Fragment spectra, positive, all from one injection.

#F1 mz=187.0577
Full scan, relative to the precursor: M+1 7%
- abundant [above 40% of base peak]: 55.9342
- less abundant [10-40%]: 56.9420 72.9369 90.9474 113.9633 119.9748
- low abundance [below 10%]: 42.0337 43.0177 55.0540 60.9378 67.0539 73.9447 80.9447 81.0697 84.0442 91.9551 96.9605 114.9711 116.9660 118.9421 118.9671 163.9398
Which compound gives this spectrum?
The ion is C6H12NaO5+. This scan alone may not settle the call. Much of the strong signal is not assigned to this ion. RT = 1.3 min Collision energy 35.

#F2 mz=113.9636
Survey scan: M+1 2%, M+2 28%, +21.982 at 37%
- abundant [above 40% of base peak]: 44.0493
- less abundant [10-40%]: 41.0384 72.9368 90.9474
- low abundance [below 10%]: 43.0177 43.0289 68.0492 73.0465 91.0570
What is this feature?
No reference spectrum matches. No formula scored well. RT = 1.3 min Collision energy 35.

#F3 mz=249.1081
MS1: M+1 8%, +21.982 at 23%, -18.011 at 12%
- abundant [above 40% of base peak]: 74.0598 [C3H8NO+] 84.0441 [C4H6NO+] 102.0546 [C4H8NO2+] 120.0652 [C4H10NO3+]
- less abundant [10-40%]: 56.0493 [C3H6N+] 130.0495 [C5H8NO3+]
- low abundance [below 10%]: 57.0334 [C3H5O+] 86.0963 [C5H12N+] 101.0081 129.0029
Annotation?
[M+H]+ of C9H16N2O6; a weak lead is gamma-glutamylthreonine, CC(O)C(NC(=O)CCC(N)C(=O)O)C(=O)O or something close to it. RT = 1.3 min Collision energy 35.
Structure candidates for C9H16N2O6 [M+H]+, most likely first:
- 45% gamma-glutamylthreonine, CC(O)C(NC(=O)CCC(N)C(=O)O)C(=O)O
- 55% something else

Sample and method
Sample origin: Homo sapiens
MS platform: Thermo Orbitrap Fusion Lumos Tribrid
Time: day 28 after CAR T infusion
Material: bone marrow serum
Clinical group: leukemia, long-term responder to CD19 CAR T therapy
Treatment: CD19 CAR T cell therapy
Method: reversed-phase positive
Sample: sample source: Bone marrow serum
Study: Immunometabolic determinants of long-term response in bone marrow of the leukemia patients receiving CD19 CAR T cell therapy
